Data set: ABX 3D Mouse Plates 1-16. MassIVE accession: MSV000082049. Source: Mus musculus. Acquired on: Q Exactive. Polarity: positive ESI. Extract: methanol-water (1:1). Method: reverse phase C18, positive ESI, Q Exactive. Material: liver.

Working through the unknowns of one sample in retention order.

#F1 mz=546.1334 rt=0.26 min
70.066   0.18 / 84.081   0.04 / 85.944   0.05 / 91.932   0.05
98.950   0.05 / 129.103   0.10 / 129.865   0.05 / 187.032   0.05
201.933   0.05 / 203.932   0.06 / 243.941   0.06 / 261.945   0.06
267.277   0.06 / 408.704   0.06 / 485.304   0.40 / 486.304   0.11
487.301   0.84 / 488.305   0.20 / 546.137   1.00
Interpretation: Fragments with one fitting formula: 129.103 C6H13N2O+, 84.081 C5H10N+, 70.066 C4H8N+. Often a marker: 70.066 (proline immonium); isomers are possible. Formula: undetermined. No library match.

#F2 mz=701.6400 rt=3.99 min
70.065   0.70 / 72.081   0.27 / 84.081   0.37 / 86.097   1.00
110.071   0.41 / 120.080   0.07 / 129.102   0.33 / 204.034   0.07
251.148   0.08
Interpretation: Fragments with one fitting formula: 129.102 C6H13N2O+, 110.071 C5H8N3+, 86.097 C5H12N+, 84.081 C5H10N+, 72.081 C4H10N+, 70.065 C4H8N+. Often a marker: 110.071 (histidine immonium), 86.097 (leucine or isoleucine immonium), 84.081 (lysine or pipecolate immonium); isomers are possible. Formula: undetermined. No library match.

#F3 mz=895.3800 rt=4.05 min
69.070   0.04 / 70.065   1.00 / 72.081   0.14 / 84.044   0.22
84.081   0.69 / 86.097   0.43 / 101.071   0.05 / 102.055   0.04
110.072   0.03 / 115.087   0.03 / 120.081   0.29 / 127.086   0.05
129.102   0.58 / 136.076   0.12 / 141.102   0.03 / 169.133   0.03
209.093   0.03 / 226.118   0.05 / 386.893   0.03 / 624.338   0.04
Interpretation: Fragments with one fitting formula: 136.076 C8H10NO+, 129.102 C6H13N2O+, 120.081 C8H10N+, 86.097 C5H12N+, 84.081 C5H10N+, 84.044 C4H6NO+, 72.081 C4H10N+, 70.065 C4H8N+. Often a marker: 120.081 (phenylalanine immonium), 86.097 (leucine or isoleucine immonium), 84.081 (lysine or pipecolate immonium); isomers are possible. Formula: undetermined. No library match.
